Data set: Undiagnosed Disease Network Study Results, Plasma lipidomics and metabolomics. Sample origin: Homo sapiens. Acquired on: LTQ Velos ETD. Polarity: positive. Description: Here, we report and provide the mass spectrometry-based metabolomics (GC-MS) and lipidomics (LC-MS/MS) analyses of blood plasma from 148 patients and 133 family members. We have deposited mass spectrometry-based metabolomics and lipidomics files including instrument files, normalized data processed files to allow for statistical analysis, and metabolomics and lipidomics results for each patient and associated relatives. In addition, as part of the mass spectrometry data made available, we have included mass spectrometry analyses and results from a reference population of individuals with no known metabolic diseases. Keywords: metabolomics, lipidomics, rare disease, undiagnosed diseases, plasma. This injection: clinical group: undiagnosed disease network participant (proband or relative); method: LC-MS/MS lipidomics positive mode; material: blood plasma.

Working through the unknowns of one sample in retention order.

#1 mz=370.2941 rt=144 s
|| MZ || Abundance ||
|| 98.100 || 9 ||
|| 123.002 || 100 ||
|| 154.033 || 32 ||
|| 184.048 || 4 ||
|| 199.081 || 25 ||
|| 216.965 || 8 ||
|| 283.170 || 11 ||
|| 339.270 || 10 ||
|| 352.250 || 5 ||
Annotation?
Tentative composition C21H40NO4+. A better scan would help confirm this. Much of the strong signal is not assigned to this ion.

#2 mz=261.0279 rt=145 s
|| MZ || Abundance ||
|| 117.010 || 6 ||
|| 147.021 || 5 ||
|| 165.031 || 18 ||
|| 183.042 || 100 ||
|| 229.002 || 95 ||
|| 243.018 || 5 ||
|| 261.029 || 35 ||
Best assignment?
Likely metal adduct ion. (p = 0.72)

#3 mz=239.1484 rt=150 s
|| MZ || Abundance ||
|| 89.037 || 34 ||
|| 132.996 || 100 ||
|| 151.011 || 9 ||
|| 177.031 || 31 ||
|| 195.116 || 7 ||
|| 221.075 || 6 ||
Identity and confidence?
Ion formula C10H23O6+; adduct and structure open. A better scan would help confirm this. Much of the strong signal is not assigned to this ion.

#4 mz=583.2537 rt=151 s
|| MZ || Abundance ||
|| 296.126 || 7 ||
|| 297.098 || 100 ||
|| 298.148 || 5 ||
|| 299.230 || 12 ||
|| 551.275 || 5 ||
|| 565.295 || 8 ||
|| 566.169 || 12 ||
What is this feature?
Tentative composition C33H35N4O6+. (p = 0.71).
Peak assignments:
- 297.098 C15H13N4O3+

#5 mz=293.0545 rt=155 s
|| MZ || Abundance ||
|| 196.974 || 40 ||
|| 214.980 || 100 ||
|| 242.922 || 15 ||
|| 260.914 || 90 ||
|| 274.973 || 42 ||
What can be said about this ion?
Likely inorganic or metal-containing ion. (p = 0.65)

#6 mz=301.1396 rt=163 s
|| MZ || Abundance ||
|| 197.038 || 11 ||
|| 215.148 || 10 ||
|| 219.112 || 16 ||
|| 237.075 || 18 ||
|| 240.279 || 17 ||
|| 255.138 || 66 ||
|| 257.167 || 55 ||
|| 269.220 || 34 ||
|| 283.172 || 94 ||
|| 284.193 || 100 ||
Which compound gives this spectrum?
Tentative composition C16H22NaO4+. A better scan would help confirm this. Much of the strong signal is not assigned to this ion.

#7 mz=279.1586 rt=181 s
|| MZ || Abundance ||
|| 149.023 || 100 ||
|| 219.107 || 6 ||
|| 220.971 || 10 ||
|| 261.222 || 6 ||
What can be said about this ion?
Ion C16H23O4+, likely [M+H]+ of C16H22O4; structure open. (p = 0.94).
Candidates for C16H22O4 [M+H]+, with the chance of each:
- Dibutyl phthalate, CCCCOC(=O)c1ccccc1C(=O)OCCCC: 0.30
- Diisobutyl phthalate, CC(C)COC(=O)c1ccccc1C(=O)OCC(C)C: 0.11
- MEHP, CCCCC(CC)COC(=O)c1ccccc1C(=O)O: 0.08
- Octyl hydrogen phthalate, CCCCCCCCOC(=O)c1ccccc1C(=O)O: 0.05
- other: 0.46
Peak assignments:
- 149.023 C8H5O3+

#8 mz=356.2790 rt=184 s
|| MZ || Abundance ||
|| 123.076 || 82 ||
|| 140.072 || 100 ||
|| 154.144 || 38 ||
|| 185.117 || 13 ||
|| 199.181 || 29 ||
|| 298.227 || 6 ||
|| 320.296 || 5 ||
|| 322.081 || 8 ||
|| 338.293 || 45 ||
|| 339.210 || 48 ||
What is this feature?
Tentative composition C20H38NO4+. A better scan would help confirm this. Much of the strong signal is not assigned to this ion.

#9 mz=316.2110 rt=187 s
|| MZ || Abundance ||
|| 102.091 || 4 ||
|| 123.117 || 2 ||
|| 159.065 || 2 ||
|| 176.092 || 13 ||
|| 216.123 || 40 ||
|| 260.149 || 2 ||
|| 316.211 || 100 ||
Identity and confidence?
[M+H]+ of C16H29NO5; best candidate, uncertain: COC(=O)CCC(=O)OCCN1C(C)(C)CC(O)CC1(C)C. (p = 0.64).
Candidates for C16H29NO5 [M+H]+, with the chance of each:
- COC(=O)CCC(=O)OCCN1C(C)(C)CC(O)CC1(C)C: 0.64
- C=C(CC(=O)OC)OOCCN1C(C)(C)CC(O)CC1(C)C: 0.06
- COC(=O)CCC(=O)OCCN1C(C)(C)CCC(O)C1(C)C: 0.03
- other: 0.27
Peak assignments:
- 316.211 precursor
- 260.149 C12H22NO5+ (C4H8 lost)
- 216.123 C10H18NO4+
- 176.092 C7H14NO4+
- 159.065 C7H11O4+
- 123.117 C9H15+
- 102.091 C5H12NO+

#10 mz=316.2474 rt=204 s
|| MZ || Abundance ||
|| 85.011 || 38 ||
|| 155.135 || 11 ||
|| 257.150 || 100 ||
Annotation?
Tentative composition C17H34NO4+. Much of the strong signal is not assigned to this ion.

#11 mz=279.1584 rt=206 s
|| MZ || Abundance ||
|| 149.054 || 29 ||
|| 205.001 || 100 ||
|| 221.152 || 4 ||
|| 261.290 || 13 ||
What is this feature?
Ion formula C16H23O4+; adduct and structure open. A better scan would help confirm this. Much of the strong signal is not assigned to this ion.

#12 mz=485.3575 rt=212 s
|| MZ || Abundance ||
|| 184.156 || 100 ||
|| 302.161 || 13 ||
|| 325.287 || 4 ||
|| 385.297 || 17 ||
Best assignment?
Tentative composition C26H49N2O6+. A better scan would help confirm this. (p = 0.65).
Candidates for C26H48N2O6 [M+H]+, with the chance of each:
- CC1(C)CC(OC(=O)CCC(=O)OC2CC(C)(C)N(CCO)C(C)(C)C2)CC(C)(C)N1CCO: 0.27
- CCON1C(C)(C)CC(OC(=O)CCC(=O)OC2CC(C)(C)N(OCC)C(C)(C)C2)CC1(C)C: 0.03
- other: 0.70
Peak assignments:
- 385.297 C25H39NO2+•
- 325.287 C24H37+
- 302.161 C14H24NO6+

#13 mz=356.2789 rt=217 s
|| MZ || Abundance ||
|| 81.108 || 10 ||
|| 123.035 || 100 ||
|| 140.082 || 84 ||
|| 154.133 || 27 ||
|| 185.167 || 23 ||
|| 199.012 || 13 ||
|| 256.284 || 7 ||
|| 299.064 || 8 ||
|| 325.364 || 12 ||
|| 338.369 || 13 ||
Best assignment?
Tentative composition C20H38NO4+. A better scan would help confirm this. Much of the strong signal is not assigned to this ion.

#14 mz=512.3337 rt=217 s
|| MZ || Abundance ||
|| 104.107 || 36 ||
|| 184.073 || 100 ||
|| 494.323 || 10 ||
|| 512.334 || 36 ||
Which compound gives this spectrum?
A weak lead: LPC 16:0;O, C24H50NO8P, [M+H]+. (p = 0.99).
Peak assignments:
- 512.334 precursor
- 494.323 C24H49NO7P+ (H2O lost)
- 184.073 C5H15NO4P+
- 104.107 C5H14NO+

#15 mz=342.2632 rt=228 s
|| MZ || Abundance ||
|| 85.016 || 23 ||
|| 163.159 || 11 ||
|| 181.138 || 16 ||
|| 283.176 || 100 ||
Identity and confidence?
Tentative composition C19H36NO4+. A better scan would help confirm this.

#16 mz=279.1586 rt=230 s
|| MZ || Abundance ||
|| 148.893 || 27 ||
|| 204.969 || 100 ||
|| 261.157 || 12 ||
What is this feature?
Ion formula C16H23O4+; adduct and structure open. A better scan would help confirm this. Much of the strong signal is not assigned to this ion.

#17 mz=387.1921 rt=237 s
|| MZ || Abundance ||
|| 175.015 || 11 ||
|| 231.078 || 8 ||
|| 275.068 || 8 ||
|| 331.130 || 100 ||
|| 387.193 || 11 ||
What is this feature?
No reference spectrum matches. Ranked ion formulas (unconfirmed): C19H32O6P+ (100% of fragment height). Losses from the precursor: C4H8 to 331.130.

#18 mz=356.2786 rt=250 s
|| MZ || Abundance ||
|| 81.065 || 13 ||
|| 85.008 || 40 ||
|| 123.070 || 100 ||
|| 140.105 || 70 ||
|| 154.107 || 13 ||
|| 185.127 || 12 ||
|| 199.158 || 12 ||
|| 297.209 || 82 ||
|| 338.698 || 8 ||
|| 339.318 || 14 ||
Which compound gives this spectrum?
Ion formula C20H38NO4+; adduct and structure open. A better scan would help confirm this. Much of the strong signal is not assigned to this ion.

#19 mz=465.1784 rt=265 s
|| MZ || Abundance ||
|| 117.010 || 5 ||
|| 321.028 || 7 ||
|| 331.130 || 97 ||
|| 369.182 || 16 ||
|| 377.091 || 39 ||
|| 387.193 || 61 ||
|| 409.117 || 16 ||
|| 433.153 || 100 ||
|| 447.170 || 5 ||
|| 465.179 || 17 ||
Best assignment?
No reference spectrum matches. Ranked ion formulas (unconfirmed): C20H35O8P2+ (100% of fragment height). If right, neutral C20H34O8P2, [M+H]+. Under C20H35O8P2+: fragment formulas: 447.170 C20H33O7P2+, 433.153 C19H31O7P2+, 409.117 C16H27O8P2+, 377.091 C15H23O7P2+, 369.182 C19H30O5P+, 321.028 C11H15O7P2+. Losses from the precursor: CH4O to 433.153, C4H8 to 409.117.

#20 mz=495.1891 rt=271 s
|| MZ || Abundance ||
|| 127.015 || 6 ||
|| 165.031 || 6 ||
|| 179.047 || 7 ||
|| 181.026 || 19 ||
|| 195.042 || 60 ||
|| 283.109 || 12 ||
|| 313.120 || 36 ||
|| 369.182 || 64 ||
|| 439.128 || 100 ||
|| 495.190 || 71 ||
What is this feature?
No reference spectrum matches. Ranked ion formulas (unconfirmed): C21H37O9P2+ (98% of fragment height). If right, neutral C21H36O9P2, [M+H]+. Under C21H37O9P2+: main product ions: 439.128 C17H29O9P2+, 369.182 C19H30O5P+, 313.120 C15H22O5P+, 283.109 C14H20O4P+, 195.042 C6H12O5P+, 181.026 C5H10O5P+, 179.047 C6H12O4P+, 165.031 C5H10O4P+, 127.015 C2H8O4P+. Losses from the precursor: C4H8 to 439.128.

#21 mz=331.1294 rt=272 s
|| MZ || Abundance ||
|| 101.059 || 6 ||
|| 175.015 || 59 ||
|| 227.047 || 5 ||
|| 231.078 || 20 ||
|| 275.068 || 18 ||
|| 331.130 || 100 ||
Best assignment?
Tentative composition C15H24O6P+. (p = 0.50).
Candidates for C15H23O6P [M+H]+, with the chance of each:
- CCCCOP(=O)(OCC1(CO)COC1)Oc1ccccc1 (in silico): 0.15
- other: 0.85
Peak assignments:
- 331.130 precursor
- 275.068 C11H16O6P+ (C4H8 lost)
- 231.078 C10H16O4P+
- 227.047 C10H12O4P+
- 175.015 C6H8O4P+
- 101.059 C5H9O2+

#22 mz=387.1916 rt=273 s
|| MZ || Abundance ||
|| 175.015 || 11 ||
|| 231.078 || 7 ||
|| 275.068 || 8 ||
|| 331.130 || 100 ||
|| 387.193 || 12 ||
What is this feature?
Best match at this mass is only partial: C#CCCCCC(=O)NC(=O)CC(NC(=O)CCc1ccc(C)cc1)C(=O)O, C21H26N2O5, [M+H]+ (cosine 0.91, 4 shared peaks). Ranked ion formulas (unconfirmed): C19H32O6P+ (100% of fragment height); C24H28NaO3+ (100% of fragment height). If right, neutral C19H31O6P, [M+H]+. Under C19H32O6P+: assigned ions: 331.130 C15H24O6P+, 275.068 C11H16O6P+, 231.078 C10H16O4P+, 175.015 C6H8O4P+. Losses from the precursor: C4H8 to 331.130.

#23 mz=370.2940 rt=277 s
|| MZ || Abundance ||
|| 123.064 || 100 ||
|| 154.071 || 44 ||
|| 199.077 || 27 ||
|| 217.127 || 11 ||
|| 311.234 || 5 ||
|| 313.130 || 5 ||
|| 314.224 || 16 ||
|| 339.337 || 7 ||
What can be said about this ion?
Tentative composition C21H40NO4+. A better scan would help confirm this. Much of the strong signal is not assigned to this ion.

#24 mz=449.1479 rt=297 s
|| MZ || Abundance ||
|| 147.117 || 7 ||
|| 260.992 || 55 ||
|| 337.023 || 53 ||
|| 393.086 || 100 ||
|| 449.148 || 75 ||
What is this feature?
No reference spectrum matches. Ranked ion formulas (unconfirmed): C19H31O8P2+ (100% of fragment height). Losses from the precursor: C4H8 to 393.086. Fragments with one fitting formula: 147.117 C11H15+.

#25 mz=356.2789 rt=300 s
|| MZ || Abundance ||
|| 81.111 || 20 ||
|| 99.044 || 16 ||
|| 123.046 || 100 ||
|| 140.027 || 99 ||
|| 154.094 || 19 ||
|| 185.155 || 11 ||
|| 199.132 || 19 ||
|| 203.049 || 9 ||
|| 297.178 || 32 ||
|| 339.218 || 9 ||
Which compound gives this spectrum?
Tentative composition C20H38NO4+. A better scan would help confirm this.

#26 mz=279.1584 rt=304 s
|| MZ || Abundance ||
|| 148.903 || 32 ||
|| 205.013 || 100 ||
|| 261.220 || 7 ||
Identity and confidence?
Ion formula C16H23O4+; adduct and structure open. A better scan would help confirm this. Much of the strong signal is not assigned to this ion.

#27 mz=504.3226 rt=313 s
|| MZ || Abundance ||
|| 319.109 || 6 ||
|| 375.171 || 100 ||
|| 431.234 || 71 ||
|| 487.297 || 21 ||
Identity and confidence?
Tentative composition C29H47NO4P+. (p = 0.59).
Candidates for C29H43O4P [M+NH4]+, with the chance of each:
- CC(C)(C)c1cc2c(c(C(C)(C)C)c1)OP(=O)(O)Oc1c(cc(C(C)(C)C)cc1C(C)(C)C)C2: 0.47
- other: 0.53
Peak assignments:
- 487.297 C29H44O4P+ (NH3 lost)
- 431.234 C25H36O4P+ (C4H11N lost)
- 375.171 C21H28O4P+
- 319.109 C17H20O4P+

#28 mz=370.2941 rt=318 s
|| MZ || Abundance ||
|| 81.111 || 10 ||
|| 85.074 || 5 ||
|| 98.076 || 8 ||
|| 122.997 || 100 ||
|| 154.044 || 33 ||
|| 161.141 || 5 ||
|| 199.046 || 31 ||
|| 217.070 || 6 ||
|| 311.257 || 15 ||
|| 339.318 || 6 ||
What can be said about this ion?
Tentative composition C21H40NO4+. A better scan would help confirm this. Much of the strong signal is not assigned to this ion.

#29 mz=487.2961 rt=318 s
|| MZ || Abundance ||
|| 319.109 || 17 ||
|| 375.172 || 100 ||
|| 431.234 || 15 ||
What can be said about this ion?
[M+H]+ of C29H43O4P; best candidate, uncertain: CC(C)(C)c1cc2c(c(C(C)(C)C)c1)OP(=O)(O)Oc1c(cc(C(C)(C)C)cc1C(C)(C)C)C2. (p = 0.54).
Candidates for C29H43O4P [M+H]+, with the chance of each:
- CC(C)(C)c1cc2c(c(C(C)(C)C)c1)OP(=O)(O)Oc1c(cc(C(C)(C)C)cc1C(C)(C)C)C2: 0.54
- CC(C)(C)c1ccc2c(C(C)(C)C)c1Cc1c(C(C)(C)C)ccc(c1C(C)(C)C)OP(=O)(O)O2: 0.04
- COP1(=O)Oc2c(cc(C(C)(C)C)cc2C(C)(C)C)-c2cc(C(C)(C)C)cc(C(C)(C)C)c2O1: 0.04
- CC(C)(C)c1cc2c(c(C(C)(C)C)c1)Cc1c(cc(C(C)(C)C)cc1C(C)(C)C)OP(=O)(O)O2: 0.04
- other: 0.34
Peak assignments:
- 431.234 C25H36O4P+ (C4H8 lost)
- 375.172 C21H28O4P+
- 319.109 C17H20O4P+

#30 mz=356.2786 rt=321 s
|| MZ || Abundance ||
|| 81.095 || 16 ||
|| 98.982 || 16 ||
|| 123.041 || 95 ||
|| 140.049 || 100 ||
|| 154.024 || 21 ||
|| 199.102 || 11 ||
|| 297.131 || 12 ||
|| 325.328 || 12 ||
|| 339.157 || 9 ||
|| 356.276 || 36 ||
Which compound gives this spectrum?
Tentative composition C20H38NO4+. A better scan would help confirm this. Much of the strong signal is not assigned to this ion.

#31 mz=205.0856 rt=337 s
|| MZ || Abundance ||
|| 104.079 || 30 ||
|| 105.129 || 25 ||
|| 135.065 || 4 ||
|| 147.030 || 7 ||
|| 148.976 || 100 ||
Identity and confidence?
Tentative composition C12H13O3+. A better scan would help confirm this. Much of the strong signal is not assigned to this ion.

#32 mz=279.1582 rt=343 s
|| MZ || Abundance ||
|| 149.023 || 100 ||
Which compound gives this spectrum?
Tentatively Dibutyl phthalate, CCCCOC(=O)c1ccccc1C(=O)OCCCC or a related isomer (C16H22O4, [M+H]+). (p = 0.51).
Candidates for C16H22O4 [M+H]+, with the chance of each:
- Dibutyl phthalate, CCCCOC(=O)c1ccccc1C(=O)OCCCC: 0.51
- Diisobutyl phthalate, CC(C)COC(=O)c1ccccc1C(=O)OCC(C)C: 0.07
- MEHP, CCCCC(CC)COC(=O)c1ccccc1C(=O)O: 0.05
- other: 0.37
Peak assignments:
- 149.023 C8H5O3+

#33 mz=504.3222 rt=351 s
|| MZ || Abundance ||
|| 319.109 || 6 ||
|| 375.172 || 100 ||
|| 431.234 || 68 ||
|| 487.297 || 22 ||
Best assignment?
Tentative composition C29H47NO4P+. (p = 0.59).
Candidates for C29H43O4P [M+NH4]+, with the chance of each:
- CC(C)(C)c1cc2c(c(C(C)(C)C)c1)OP(=O)(O)Oc1c(cc(C(C)(C)C)cc1C(C)(C)C)C2: 0.47
- other: 0.53
Peak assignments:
- 487.297 C29H44O4P+ (NH3 lost)
- 431.234 C25H36O4P+ (C4H11N lost)
- 375.172 C21H28O4P+
- 319.109 C17H20O4P+

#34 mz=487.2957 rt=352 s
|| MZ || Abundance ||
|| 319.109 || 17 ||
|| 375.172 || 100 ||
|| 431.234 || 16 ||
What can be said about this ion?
[M+H]+ of C29H43O4P; best candidate, uncertain: CC(C)(C)c1cc2c(c(C(C)(C)C)c1)OP(=O)(O)Oc1c(cc(C(C)(C)C)cc1C(C)(C)C)C2. (p = 0.53).
Candidates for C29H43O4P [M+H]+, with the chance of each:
- CC(C)(C)c1cc2c(c(C(C)(C)C)c1)OP(=O)(O)Oc1c(cc(C(C)(C)C)cc1C(C)(C)C)C2: 0.53
- CC(C)(C)c1ccc2c(C(C)(C)C)c1Cc1c(C(C)(C)C)ccc(c1C(C)(C)C)OP(=O)(O)O2: 0.04
- COP1(=O)Oc2c(cc(C(C)(C)C)cc2C(C)(C)C)-c2cc(C(C)(C)C)cc(C(C)(C)C)c2O1: 0.04
- CC(C)(C)c1cc2c(c(C(C)(C)C)c1)Cc1c(cc(C(C)(C)C)cc1C(C)(C)C)OP(=O)(O)O2: 0.04
- other: 0.35
Peak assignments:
- 431.234 C25H36O4P+ (C4H8 lost)
- 375.172 C21H28O4P+
- 319.109 C17H20O4P+
